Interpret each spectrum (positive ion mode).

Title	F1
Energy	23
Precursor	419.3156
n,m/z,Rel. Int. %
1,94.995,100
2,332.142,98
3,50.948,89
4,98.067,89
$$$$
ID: Tentative composition C26H43O4+. This scan alone may not settle the call. The spectrum may be mixed. It comes off at 19.5 min.

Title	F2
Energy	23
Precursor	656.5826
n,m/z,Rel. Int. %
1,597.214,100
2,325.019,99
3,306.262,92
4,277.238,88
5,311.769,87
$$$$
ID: Tentative composition C39H78NO6+. This scan alone may not settle the call. Much of the strong signal is not assigned to this ion. It comes off at 19.5 min.

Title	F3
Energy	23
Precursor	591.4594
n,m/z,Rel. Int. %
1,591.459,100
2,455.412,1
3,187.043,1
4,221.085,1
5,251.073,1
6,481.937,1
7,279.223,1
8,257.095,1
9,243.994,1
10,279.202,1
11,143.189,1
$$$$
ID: Tentative composition C34H64NaO6+. This scan alone may not settle the call. It comes off at 19.5 min.

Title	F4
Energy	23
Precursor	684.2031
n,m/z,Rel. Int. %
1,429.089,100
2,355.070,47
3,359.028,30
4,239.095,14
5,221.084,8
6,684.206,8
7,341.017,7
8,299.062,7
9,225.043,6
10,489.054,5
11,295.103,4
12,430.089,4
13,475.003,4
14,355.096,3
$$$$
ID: Reads as siloxane background ion. Estimated probability 0.95. It comes off at 19.4 min.

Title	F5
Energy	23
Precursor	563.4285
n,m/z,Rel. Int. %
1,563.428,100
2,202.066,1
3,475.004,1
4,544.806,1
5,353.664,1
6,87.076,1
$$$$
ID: Tentative composition C32H60NaO6+. This scan alone may not settle the call. It comes off at 19.5 min.

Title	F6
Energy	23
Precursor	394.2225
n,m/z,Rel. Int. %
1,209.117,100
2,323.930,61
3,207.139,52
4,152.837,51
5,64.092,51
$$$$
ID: [M+NH4]+ of C21H28O6; a weak lead is Bisphenol A bis(2,3-dihydroxypropyl) ether, CC(C)(c1ccc(OCC(O)CO)cc1)c1ccc(OCC(O)CO)cc1 or something close to it. It comes off at 19.6 min.

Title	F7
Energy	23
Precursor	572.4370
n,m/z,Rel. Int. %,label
1,133.086,100,C6H13O3+
2,89.060,62,C4H9O2+
3,555.410,59,C28H59O10+ (NH3 lost)
4,177.112,54,C8H17O4+
5,85.101,28,C6H13+
6,572.439,26,C28H62NO10+ (precursor)
7,229.216,23,C14H29O2+
8,85.093,14,
9,182.197,13,
$$$$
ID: [M+NH4]+ of C28H58O10; a weak lead is CCCCCCCCCCOCCOCCOCCOCCOCCOCCOCCOCCOCCO or something close to it. Class: Organooxygen compounds. Estimated probability 0.55. It comes off at 19.5 min.
Candidates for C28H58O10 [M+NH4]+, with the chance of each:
- 0.55 CCCCCCCCCCOCCOCCOCCOCCOCCOCCOCCOCCOCCO
- 0.04 CC(C)CCCCCCCOCCOCCOCCOCCOCCOCCOCCOCCOCCO
- 0.41 none of these

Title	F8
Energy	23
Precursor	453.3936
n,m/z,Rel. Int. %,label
1,453.393,100,C28H53O4+ (precursor)
2,95.085,6,C7H11+
3,155.143,5,C10H19O+
4,81.070,5,C6H9+
5,109.101,4,C8H13+
6,71.085,4,C5H11+
7,99.081,4,C6H11O+
8,89.060,4,
9,57.070,3,C4H9+
10,395.392,3,
11,60.915,3,
12,101.090,3,
13,118.969,3,
$$$$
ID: Tentative composition C28H53O4+. Estimated probability 0.64. The spectrum may be mixed. It comes off at 19.5 min.

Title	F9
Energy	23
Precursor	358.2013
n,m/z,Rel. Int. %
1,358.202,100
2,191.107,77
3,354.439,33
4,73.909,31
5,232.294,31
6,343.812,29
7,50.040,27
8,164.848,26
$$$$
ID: Tentative composition C21H28NO4+. It comes off at 19.6 min.

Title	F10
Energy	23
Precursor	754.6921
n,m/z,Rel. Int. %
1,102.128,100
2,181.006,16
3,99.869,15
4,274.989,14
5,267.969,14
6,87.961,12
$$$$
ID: Tentative composition C46H92NO6+. Estimated probability 0.67. It comes off at 19.6 min.

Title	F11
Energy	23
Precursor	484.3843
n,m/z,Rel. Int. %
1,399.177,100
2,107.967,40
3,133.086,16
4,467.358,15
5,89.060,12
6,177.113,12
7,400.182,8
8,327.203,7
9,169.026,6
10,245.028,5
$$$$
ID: C24H54NO8+; most likely C24H50O8 as [M+NH4]+. No structure assigned. The spectrum may be mixed. It comes off at 19.5 min.

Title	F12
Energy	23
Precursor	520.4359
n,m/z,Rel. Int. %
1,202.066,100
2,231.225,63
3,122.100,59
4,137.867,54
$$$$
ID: Tentative composition C32H58NO4+. Much of the strong signal is not assigned to this ion. The spectrum may be mixed. It comes off at 19.6 min.

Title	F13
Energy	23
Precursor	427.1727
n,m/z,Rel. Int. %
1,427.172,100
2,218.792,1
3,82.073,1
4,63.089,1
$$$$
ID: Tentative composition C22H28NaO7+. Another ion of the same compound would help confirm this. It comes off at 19.5 min.

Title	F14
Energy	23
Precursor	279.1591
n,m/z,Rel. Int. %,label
1,149.023,100,C8H5O3+
2,167.034,23,C8H7O4+
3,71.086,14,C5H11+
4,142.878,11,
5,198.182,10,
6,265.043,9,
7,276.047,9,
$$$$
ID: [M+H]+ of C16H22O4; a weak lead is MEHP, CCCCC(CC)COC(=O)c1ccccc1C(=O)O or something close to it. Class: Benzene and substituted derivatives. Estimated probability 0.65. It comes off at 19.5 min.
Candidates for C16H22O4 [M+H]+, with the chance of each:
- 0.32 MEHP, CCCCC(CC)COC(=O)c1ccccc1C(=O)O
- 0.04 Octyl hydrogen phthalate, CCCCCCCCOC(=O)c1ccccc1C(=O)O
- 0.64 none of these

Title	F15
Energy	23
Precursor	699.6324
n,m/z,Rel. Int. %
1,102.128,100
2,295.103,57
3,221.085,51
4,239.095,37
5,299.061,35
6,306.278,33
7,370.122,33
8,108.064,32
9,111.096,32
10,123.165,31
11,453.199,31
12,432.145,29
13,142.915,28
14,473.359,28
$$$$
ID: Composition C42H84NO6+; not identified further. The selected precursor is its M+1 isotope peak. It comes off at 19.5 min.

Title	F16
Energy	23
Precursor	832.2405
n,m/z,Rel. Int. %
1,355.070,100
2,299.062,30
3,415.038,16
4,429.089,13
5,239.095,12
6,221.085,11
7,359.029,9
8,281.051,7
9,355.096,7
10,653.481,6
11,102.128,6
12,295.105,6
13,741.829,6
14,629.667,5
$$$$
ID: Reads as siloxane background ion. Estimated probability 0.95. It comes off at 19.6 min.

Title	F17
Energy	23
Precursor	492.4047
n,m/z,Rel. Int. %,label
1,135.080,100,C9H11O+
2,107.039,68,
3,102.128,68,C6H16N+
4,209.118,67,C12H17O3+
5,156.127,57,
$$$$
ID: Tentative composition C30H54NO4+. Estimated probability 0.89. It comes off at 19.5 min.

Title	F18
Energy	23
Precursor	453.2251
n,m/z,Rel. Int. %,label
1,453.225,100,C25H34NaO6+ (precursor)
2,57.070,4,C4H9+
3,71.085,3,C5H11+
4,155.143,3,C10H19O+
5,183.174,3,C12H23O+
6,95.085,3,C7H11+
7,81.070,3,C6H9+
8,227.966,2,
9,234.760,2,
10,391.665,2,
11,68.963,2,
12,111.029,2,C2H7O5+
13,70.933,2,
$$$$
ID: Tentative composition C25H34NaO6+. Another ion of the same compound would help confirm this. Estimated probability 0.66. It comes off at 19.5 min.

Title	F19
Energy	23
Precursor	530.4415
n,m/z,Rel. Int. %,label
1,369.300,100,C22H41O4+
2,266.175,73,C15H24NO3+
3,61.910,26,
4,66.886,23,
5,421.702,21,
$$$$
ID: Tentative composition C30H60NO6+. Estimated probability 0.71. It comes off at 19.6 min.

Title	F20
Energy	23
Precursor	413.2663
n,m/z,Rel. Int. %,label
1,413.266,100,C24H38NaO4+ (precursor)
2,301.140,9,C16H22NaO4+
3,158.047,1,
4,59.994,1,
5,130.929,1,
6,379.229,1,
7,119.845,1,
8,313.161,1,
9,205.876,1,
10,209.063,1,
11,189.015,1,C8H6NaO4+
12,76.065,1,
13,200.015,1,
$$$$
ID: [M+Na]+ of C24H38O4; a weak lead is Dioctyl Phthalate, CCCCCCCCOC(=O)c1ccccc1C(=O)OCCCCCCCC or something close to it. Class: Benzene and substituted derivatives. Estimated probability 0.63. It comes off at 19.5 min.
Candidates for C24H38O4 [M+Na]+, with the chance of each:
- 0.43 Dioctyl Phthalate, CCCCCCCCOC(=O)c1ccccc1C(=O)OCCCCCCCC
- 0.09 Diisooctyl phthalate, CC(C)CCCCCOC(=O)c1ccccc1C(=O)OCCCCCC(C)C
- 0.03 CCCCCCCCOC(=O)c1ccccc1C(=O)OCC(C)CC(C)(C)C
- 0.45 none of these

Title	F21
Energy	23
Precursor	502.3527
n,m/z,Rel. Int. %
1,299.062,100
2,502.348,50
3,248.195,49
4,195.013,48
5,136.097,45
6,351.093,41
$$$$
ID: Reads as siloxane background ion. This scan alone may not settle the call. Estimated probability 0.93. It comes off at 19.5 min.

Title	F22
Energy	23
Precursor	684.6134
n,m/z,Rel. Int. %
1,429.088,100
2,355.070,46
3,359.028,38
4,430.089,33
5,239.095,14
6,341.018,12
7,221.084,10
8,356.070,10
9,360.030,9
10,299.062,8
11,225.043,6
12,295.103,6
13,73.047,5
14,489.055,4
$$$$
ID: Reads as siloxane background ion. Estimated probability 0.95. The spectrum may be mixed. It comes off at 19.6 min.

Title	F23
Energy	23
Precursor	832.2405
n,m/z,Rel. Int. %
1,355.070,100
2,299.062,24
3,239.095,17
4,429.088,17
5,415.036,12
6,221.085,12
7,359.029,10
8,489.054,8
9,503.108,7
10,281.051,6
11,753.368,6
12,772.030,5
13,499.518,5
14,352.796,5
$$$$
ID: Reads as siloxane background ion. Estimated probability 0.95. It comes off at 19.4 min.

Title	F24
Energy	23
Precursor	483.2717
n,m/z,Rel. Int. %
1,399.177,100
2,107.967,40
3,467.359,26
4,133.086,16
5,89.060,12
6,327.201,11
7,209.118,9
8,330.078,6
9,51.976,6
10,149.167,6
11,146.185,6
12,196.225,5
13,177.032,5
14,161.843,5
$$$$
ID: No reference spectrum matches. Formula: undetermined. It comes off at 19.5 min.

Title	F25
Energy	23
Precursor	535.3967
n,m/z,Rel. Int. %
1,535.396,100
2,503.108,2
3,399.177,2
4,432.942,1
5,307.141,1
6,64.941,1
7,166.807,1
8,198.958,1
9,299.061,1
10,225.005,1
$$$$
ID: Tentative composition C30H56NaO6+. Another ion of the same compound would help confirm this. It comes off at 19.6 min.

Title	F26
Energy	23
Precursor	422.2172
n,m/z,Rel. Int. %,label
1,209.118,100,C12H17O3+
2,269.988,92,
3,69.033,88,C4H5O+
4,166.005,77,
$$$$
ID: Tentative composition C22H32NO7+. This scan alone may not settle the call. Estimated probability 0.72. It comes off at 19.6 min.

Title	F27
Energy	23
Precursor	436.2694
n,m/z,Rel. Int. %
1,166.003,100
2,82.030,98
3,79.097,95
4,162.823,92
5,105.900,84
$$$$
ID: Tentative composition C24H38NO6+. Much of the strong signal is not assigned to this ion. It comes off at 19.5 min.

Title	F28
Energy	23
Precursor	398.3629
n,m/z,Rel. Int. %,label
1,398.363,100,C24H48NO3+ (precursor)
2,380.352,88,C24H46NO2+ (H2O lost)
3,134.117,80,C6H16NO2+
4,116.107,57,C6H14NO+
5,127.112,20,C8H15O+
6,155.143,13,C10H19O+
7,128.115,12,
8,156.146,11,
9,81.070,10,C6H9+
10,323.294,10,C21H39O2+ (C3H9NO lost)
11,57.070,9,C4H9+
12,283.806,7,
13,125.888,5,
14,332.874,5,
$$$$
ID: A weak lead: FA 18:1 amide of diisopropanolamine, C24H47NO3, [M+H]+. Estimated probability 0.60. It comes off at 19.4 min.

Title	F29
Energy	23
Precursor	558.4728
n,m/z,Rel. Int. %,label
1,397.331,100,C24H45O4+
2,369.300,34,C22H41O4+
3,133.086,25,
4,89.060,18,
5,94.007,10,
6,119.041,10,
7,541.397,10,
8,133.845,10,
9,166.010,9,
10,225.851,8,
$$$$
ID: Tentative composition C32H64NO6+. It comes off at 19.6 min.

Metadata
Species: Homo sapiens
MS platform: Thermo Orbitrap Exploris 240
Treatment: HCMV infection (TB40/E-GFP)
Time: 48 hours post infection
Material: cultured fibroblast cells
Strain: HFF-hTERT fibroblasts
Data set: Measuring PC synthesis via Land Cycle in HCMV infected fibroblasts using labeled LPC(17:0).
